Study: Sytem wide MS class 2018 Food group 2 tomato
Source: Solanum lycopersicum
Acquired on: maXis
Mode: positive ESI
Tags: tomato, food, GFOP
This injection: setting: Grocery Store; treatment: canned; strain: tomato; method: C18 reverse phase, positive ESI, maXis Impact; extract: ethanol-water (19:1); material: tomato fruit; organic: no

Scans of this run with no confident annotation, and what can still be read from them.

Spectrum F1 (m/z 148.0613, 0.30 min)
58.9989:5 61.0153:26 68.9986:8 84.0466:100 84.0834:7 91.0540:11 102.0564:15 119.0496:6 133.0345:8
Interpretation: Tentative composition C5H10NO4+. A better scan would help confirm this. Much of the strong signal is not assigned to this ion.

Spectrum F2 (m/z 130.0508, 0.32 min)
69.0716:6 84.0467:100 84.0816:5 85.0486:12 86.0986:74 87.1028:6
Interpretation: Neutral losses: CH2O2 to 84.0467.

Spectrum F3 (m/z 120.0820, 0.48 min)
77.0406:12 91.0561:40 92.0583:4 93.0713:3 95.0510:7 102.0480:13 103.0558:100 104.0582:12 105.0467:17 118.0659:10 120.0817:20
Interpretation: Neutral losses: NH3 to 103.0558. Small ions: 118.0659 C8H8N+.

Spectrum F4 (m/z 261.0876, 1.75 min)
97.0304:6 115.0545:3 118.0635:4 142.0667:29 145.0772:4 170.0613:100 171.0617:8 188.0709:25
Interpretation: Tentatively O=C(O)C1Cc2c([nH]c3ccccc23)C(C(=O)O)N1 (C13H12N2O4, [M+H]+). Confidence 0.59.
Candidates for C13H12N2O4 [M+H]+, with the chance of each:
- O=C(O)C1Cc2c([nH]c3ccccc23)C(C(=O)O)N1 (0.59)
- none of these (0.41)
Annotated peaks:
- 142.0667 C10H8N+
- 145.0772 C9H9N2+
- 170.0613 C11H8NO+ loss of C2H5NO3
- 188.0709 C11H10NO2+ loss of C2H3NO2

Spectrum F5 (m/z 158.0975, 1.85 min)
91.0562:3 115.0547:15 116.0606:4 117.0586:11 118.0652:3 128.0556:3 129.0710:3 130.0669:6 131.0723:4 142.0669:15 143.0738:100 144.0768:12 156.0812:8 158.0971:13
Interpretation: Ion C11H12N+, likely [M+H]+ of C11H11N; structure open. Confidence 0.79.
Annotated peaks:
- 115.0547 C9H7+ loss of C2H5N
- 117.0586 C8H7N+•
- 142.0669 C10H8N+ loss of CH4
- 143.0738 C10H9N+•
- 158.0971 precursor

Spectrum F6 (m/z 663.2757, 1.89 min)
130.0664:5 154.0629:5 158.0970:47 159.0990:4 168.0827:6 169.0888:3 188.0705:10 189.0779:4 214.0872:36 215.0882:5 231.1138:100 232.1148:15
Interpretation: Small ions: 158.0970 C11H12N+, 130.0664 C9H8N+.

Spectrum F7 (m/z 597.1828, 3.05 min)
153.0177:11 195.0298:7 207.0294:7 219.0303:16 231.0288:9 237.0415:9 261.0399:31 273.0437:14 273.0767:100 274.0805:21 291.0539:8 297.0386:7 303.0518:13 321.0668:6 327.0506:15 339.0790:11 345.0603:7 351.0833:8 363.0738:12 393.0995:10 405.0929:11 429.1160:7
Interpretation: Ion C27H33O15+, likely [M+H]+ of C27H32O15; structure open. Confidence 0.79.
Annotated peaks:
- 195.0298 C9H7O5+
- 207.0294 C10H7O5+
- 219.0303 C11H7O5+
- 237.0415 C11H9O6+
- 261.0399 C13H9O6+
- 273.0767 C15H13O5+
- 303.0518 C15H11O7+
- 327.0506 C17H11O7+
- 339.0790 C8H19O14+
- 363.0738 C17H15O9+

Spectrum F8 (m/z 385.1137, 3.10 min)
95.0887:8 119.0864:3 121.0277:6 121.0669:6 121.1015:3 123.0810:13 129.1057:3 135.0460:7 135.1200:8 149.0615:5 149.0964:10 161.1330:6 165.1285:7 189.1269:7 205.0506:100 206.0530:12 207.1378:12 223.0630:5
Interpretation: Neutral losses: C6H12O6 to 205.0506. Small ions: 165.1285 C11H17O+, 161.1330 C12H17+, 123.0810 C8H11O+.

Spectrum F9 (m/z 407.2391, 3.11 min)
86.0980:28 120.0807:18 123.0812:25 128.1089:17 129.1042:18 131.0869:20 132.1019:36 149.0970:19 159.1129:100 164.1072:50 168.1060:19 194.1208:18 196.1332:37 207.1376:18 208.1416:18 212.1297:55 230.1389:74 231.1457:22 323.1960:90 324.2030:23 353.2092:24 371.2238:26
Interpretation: Neutral losses: 3 H2O to 353.2092. Small ions: 149.0970 C10H13O+, 123.0812 C8H11O+.

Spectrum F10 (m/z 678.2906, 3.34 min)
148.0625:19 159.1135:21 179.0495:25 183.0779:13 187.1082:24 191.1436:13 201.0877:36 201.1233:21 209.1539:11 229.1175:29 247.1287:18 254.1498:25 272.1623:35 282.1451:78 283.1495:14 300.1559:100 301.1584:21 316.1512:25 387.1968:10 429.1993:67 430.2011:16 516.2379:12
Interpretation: Small ions: 159.1135 C7H15N2O2+, 148.0625 C6H6N5+.

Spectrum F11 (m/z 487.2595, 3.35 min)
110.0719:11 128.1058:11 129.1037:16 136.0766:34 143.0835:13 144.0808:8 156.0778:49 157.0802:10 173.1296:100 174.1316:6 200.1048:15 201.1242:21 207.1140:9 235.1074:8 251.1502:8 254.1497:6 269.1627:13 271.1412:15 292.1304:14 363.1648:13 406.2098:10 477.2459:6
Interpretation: Small ions: 173.1296 C8H17N2O2+, 156.0778 C6H10N3O2+, 136.0766 C8H10NO+, 110.0719 C5H8N3+. Possible markers: 136.0766 (tyrosine immonium).

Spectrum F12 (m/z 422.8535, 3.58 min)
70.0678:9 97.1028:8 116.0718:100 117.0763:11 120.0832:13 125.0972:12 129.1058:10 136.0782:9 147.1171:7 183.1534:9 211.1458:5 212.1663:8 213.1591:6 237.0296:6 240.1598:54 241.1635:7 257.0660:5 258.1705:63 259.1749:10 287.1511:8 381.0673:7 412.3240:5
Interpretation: Small ions: 147.1171 C11H15+, 125.0972 C8H13O+, 116.0718 C5H10NO2+.

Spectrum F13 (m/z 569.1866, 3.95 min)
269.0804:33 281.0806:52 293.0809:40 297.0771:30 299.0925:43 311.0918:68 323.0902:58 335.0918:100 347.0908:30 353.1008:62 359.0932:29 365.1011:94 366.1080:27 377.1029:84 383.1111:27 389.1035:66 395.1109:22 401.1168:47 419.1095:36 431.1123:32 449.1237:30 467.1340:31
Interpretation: Ion C26H33O14+, likely [M+H]+ of C26H32O14; structure open. Much of the strong signal is not assigned to this ion.

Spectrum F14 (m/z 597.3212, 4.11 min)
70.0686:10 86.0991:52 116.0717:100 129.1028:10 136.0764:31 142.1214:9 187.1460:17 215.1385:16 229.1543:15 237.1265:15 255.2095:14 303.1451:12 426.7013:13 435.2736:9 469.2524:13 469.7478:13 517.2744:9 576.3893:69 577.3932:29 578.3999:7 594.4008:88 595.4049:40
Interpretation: Small ions: 136.0764 C8H10NO+, 129.1028 C6H13N2O+, 116.0717 C5H10NO2+. Possible markers: 136.0764 (tyrosine immonium).

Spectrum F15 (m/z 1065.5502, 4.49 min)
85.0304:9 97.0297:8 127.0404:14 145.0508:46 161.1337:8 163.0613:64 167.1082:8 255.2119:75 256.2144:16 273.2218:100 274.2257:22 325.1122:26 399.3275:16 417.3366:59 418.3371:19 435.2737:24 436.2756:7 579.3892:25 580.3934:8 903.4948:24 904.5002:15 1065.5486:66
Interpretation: Small ions: 167.1082 C10H15O2+, 163.0613 C6H11O5+, 161.1337 C12H17+. Possible markers: 163.0613 (hexose oxonium). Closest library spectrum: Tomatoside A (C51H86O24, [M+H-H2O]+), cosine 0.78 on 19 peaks; too weak to name it.

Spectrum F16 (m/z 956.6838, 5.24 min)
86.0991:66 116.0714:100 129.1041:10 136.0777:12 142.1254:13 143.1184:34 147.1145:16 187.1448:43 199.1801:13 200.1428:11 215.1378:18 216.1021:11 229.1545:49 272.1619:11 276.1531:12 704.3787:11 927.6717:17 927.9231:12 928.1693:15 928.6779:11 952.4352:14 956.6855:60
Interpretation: Small ions: 143.1184 C7H15N2O+, 116.0714 C5H10NO2+.

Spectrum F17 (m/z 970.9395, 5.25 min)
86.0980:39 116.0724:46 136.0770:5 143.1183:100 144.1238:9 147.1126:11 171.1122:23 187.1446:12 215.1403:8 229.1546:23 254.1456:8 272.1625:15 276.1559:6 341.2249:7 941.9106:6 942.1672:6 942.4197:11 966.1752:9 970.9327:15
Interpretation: Small ions: 143.1183 C7H15N2O+, 136.0770 C8H10NO+.

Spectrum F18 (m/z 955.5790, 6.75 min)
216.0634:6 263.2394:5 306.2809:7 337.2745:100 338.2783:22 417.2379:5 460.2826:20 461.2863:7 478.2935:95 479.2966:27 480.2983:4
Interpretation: Tentative composition C46H89N2O14P2+. Confidence 0.82.
Annotated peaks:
- 216.0634 C5H15NO6P+
- 263.2394 C18H31O+
- 306.2809 C20H36NO+
- 337.2745 C21H37O3+

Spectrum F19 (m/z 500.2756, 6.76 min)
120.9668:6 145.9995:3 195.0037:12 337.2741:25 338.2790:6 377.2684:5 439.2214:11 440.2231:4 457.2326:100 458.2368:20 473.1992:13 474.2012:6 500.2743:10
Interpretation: Composition C23H44NNaO7P+; not identified further. A better scan would help confirm this.

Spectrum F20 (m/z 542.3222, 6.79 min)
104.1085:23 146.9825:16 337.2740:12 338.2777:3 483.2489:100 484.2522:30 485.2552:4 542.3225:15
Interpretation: Composition C26H50NNaO7P+; not identified further.

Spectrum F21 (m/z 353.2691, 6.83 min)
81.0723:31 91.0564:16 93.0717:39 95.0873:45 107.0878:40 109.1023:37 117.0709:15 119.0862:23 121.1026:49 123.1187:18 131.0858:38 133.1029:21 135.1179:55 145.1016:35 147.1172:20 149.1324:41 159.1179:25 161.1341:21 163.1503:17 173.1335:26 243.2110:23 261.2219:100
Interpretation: Tentatively the lipid MG 18:3 (C21H36O4, [M+H]+). Confidence 0.57.
Annotated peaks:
- 109.1023 C8H13+
- 117.0709 C9H9+
- 119.0862 C9H11+
- 121.1026 C9H13+
- 131.0858 C10H11+
- 133.1029 C10H13+
- 135.1179 C10H15+
- 145.1016 C11H13+
- 147.1172 C11H15+
- 149.1324 C11H17+
- 159.1179 C12H15+
- 161.1341 C12H17+
- 173.1335 C13H17+
- 261.2219 C18H29O+ loss of C3H8O3

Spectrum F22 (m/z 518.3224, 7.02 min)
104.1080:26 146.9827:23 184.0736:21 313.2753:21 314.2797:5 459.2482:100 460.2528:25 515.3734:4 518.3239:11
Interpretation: Composition C24H50NNaO7P+; not identified further. Another ion of the same compound would help confirm this.

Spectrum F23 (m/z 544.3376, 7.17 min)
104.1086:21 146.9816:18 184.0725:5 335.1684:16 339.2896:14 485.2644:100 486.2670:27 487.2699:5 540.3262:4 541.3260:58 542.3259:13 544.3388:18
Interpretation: Composition C26H52NNaO7P+; not identified further.
